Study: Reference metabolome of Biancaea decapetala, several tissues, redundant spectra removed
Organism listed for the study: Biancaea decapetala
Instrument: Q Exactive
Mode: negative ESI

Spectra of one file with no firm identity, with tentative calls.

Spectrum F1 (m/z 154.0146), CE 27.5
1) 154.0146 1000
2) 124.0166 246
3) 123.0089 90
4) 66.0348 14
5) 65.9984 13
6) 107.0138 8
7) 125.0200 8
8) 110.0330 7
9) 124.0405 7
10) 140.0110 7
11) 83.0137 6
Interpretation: Tentatively 4-Nitrocatechol, O=[N+]([O-])c1ccc(O)c(O)c1 (C6H5NO4, [M-H]-).

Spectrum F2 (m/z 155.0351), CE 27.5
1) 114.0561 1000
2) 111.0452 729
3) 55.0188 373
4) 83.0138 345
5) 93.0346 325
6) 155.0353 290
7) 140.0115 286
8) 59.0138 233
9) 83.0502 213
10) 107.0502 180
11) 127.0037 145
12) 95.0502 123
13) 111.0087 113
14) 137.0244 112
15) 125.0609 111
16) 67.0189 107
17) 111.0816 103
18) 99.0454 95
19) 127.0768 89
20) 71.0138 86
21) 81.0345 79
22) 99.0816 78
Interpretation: Ion C7H7O4-, likely [M-H]- of C7H8O4; structure open. (p = 0.92).
Structure candidates for C7H8O4 [M-H]-, most likely first: 4,5-dihydroxy-3-methyl-7-oxabicyclo[4.1.0]hept-3-en-2-one, CC1=C(O)C(O)C2OC2C1=O (8%); 1,6-Dioxaspiro(4.4)nonane-2,7-dione, O=C1CCC2(CCC(=O)O2)O1 (5%); Aspersclerolide A, CC(=O)C1(O)OC(=O)C=C1C (5%); none of these (82%)
Assigned peaks: 55.0188 = C3H3O-; 59.0138 = C2H3O2- (loss of C5H4O2); 67.0189 = C4H3O- (loss of C3H4O3); 71.0138 = C3H3O2- (loss of C4H4O2); 81.0345 = C5H5O- (loss of C2H2O3); 83.0138 = C4H3O2- (loss of C3H4O2); 83.0502 = C5H7O- (loss of C2O3); 93.0346 = C6H5O- (loss of CH2O3); 99.0454 = C5H7O2- (loss of C2O2); 111.0087 = C5H3O3- (loss of C2H4O); 111.0452 = C6H7O2- (loss of CO2); 127.0037 = C5H3O4- (loss of C2H4); 137.0244 = C7H5O3- (loss of H2O); 140.0115 = C6H4O4-•; 155.0353 = C7H7O4- precursor

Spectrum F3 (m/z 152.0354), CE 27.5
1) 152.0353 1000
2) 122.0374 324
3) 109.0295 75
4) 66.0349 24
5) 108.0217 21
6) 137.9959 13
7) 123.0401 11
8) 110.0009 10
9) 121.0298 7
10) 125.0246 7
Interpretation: Composition C7H6NO3-; not identified further.

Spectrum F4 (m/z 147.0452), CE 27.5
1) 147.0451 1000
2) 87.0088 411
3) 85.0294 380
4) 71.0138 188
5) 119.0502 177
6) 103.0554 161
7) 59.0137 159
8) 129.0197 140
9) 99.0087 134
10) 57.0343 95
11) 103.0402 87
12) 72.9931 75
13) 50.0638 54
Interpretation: Composition C9H7O2-; not identified further.

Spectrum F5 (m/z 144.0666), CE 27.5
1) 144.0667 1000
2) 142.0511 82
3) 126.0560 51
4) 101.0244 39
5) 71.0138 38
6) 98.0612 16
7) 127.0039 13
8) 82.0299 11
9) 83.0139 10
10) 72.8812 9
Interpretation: Composition C6H10NO3-; not identified further. (p = 1.00).
Assigned peaks: 71.0138 = C3H3O2- (loss of C3H7NO); 82.0299 = C4H4NO- (loss of C2H6O2); 83.0139 = C4H3O2- (loss of C2H7NO); 98.0612 = C5H8NO- (loss of CH2O2); 101.0244 = C4H5O3- (loss of C2H5N); 126.0560 = C6H8NO2- (loss of H2O); 144.0667 = C6H10NO3- precursor

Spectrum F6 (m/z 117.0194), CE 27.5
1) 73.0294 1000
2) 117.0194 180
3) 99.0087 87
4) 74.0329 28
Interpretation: [M-H]- of C4H6O4, probably Succinic acid, O=C(O)CCC(=O)O. (p = 0.73).
Structure candidates for C4H6O4 [M-H]-, most likely first: Succinic acid, O=C(O)CCC(=O)O (73%); none of these (27%)
Assigned peaks: 73.0294 = C3H5O2- (loss of CO2); 99.0087 = C4H3O3- (loss of H2O); 117.0194 = C4H5O4- precursor

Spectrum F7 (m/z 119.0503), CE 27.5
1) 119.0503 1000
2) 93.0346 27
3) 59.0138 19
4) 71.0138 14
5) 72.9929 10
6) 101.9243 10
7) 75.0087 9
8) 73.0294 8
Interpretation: Ion C8H7O-, likely [M-H]- of C8H8O; structure open.

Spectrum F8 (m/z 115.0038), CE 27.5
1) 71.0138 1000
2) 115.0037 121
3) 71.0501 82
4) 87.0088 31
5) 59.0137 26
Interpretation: [M-H]- of C4H4O4, probably Fumaric acid, O=C(O)C=CC(=O)O. (p = 0.81).
Structure candidates for C4H4O4 [M-H]-, most likely first: Fumaric acid, O=C(O)C=CC(=O)O (81%); none of these (19%)
Assigned peaks: 71.0138 = C3H3O2- (loss of CO2); 115.0037 = C4H3O4- precursor

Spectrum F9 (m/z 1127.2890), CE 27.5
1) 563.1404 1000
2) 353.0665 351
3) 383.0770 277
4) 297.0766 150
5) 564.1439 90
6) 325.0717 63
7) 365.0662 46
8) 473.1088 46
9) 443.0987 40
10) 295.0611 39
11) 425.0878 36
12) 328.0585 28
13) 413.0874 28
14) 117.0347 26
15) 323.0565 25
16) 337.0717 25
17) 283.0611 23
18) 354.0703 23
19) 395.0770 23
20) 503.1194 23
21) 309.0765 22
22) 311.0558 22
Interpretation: Composition C52H55O28-; not identified further. Some main peaks are unassigned, so the spectrum may be mixed.

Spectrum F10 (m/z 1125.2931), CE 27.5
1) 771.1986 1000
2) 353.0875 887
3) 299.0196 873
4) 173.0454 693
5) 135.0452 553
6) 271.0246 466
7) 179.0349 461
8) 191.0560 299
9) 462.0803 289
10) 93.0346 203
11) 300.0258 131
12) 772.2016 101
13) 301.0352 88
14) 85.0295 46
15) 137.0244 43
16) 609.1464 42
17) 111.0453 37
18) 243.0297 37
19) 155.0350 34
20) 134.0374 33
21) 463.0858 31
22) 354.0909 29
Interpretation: Tentative composition C49H57O30-. Likely class: Flavonoids. (p = 0.81).
Assigned peaks: 85.0295 = C4H5O2-; 93.0346 = C6H5O-; 135.0452 = C8H7O2-; 137.0244 = C7H5O3-; 173.0454 = C7H9O5-; 179.0349 = C9H7O4-; 191.0560 = C7H11O6-; 301.0352 = C15H9O7-; 353.0875 = C16H17O9-; 462.0803 = C21H18O12-•; 771.1986 = C33H39O21-

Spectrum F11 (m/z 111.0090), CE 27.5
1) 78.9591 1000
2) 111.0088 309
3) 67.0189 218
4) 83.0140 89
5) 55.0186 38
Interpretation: Ion C5H3O3-, likely [M-H]- of C5H4O3; structure open. Some main peaks are unassigned, so the spectrum may be mixed.

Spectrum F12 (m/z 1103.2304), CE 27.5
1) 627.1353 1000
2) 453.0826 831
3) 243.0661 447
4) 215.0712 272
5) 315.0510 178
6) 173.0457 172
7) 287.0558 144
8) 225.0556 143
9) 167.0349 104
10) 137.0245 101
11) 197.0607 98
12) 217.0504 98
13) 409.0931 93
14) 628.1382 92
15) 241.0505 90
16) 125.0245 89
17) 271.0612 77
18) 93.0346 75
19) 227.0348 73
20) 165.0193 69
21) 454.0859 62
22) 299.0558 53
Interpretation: Low-mass fragments fit 173.0457 C7H9O5-, 125.0245 C6H5O3-, 93.0346 C6H5O-.

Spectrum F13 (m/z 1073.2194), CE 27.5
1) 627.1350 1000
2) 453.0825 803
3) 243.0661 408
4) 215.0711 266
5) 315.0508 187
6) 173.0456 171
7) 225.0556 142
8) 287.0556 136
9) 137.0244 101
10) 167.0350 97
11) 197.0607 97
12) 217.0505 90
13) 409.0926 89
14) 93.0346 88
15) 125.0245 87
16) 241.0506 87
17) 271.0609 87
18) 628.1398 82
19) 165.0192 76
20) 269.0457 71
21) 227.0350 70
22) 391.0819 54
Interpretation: Low-mass fragments fit 165.0192 C8H5O4-, 125.0245 C6H5O3-, 93.0346 C6H5O-.

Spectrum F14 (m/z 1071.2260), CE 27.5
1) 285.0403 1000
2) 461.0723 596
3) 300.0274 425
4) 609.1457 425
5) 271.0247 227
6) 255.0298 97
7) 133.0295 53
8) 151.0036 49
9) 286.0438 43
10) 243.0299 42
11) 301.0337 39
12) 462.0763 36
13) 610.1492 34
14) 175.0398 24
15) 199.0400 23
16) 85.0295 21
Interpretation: Tentative composition C48H47O28-. (p = 0.76).
Assigned peaks: 133.0295 = C8H5O2-; 243.0299 = C13H7O5-; 285.0403 = C15H9O6-; 300.0274 = C15H8O7-•; 461.0723 = C21H17O12-; 609.1457 = C27H29O16-

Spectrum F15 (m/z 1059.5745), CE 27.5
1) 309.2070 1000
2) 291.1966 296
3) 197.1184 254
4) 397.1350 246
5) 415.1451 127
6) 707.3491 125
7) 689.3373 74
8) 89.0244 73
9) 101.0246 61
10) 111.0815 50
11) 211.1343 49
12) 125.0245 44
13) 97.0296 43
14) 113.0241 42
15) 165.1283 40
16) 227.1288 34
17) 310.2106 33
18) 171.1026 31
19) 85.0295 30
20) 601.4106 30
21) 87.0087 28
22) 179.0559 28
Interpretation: Low-mass fragments fit 101.0246 C4H5O3-, 89.0244 C3H5O3-.

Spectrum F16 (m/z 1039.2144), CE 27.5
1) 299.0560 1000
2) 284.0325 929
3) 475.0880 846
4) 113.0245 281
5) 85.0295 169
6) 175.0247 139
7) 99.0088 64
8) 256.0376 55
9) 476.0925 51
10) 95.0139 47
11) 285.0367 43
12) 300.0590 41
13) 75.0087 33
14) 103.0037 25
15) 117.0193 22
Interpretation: Low-mass fragments fit 113.0245 C5H5O3-, 99.0088 C4H3O3-, 85.0295 C4H5O2-.

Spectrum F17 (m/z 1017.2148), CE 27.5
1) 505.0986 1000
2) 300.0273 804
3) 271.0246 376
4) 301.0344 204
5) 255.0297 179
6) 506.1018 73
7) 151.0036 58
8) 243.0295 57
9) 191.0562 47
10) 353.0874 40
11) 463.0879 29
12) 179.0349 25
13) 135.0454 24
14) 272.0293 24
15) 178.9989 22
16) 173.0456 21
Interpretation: Tentative composition C45H45O27-. (p = 0.64).
Assigned peaks: 191.0562 = C7H11O6-; 243.0295 = C13H7O5-; 300.0273 = C15H8O7-•; 353.0874 = C16H17O9-; 505.0986 = C23H21O13-

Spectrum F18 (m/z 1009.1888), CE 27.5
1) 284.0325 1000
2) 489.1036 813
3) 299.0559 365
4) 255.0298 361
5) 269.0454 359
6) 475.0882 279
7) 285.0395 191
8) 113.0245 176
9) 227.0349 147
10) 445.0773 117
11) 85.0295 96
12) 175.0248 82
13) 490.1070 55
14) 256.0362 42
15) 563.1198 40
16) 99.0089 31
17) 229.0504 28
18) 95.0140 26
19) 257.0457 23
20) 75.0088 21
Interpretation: Low-mass fragments fit 113.0245 C5H5O3-, 85.0295 C4H5O2-.
